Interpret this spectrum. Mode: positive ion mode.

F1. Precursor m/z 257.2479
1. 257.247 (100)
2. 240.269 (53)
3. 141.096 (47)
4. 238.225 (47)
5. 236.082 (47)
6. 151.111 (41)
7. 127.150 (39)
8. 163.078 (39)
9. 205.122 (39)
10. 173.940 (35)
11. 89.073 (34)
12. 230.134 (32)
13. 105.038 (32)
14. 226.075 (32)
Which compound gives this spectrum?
Fragments with one fitting formula: 127.150 C9H19+. Retention time: 4.5 min.

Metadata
Organism: Homo sapiens
Instrument: maXis
Preparation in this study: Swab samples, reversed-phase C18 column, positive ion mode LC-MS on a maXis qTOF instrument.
Method: C18 column, positive mode, maXis
Material: swab, eye
Dataset: Surferbiome Morocco
Keywords: surferbiome, americangut
Accession: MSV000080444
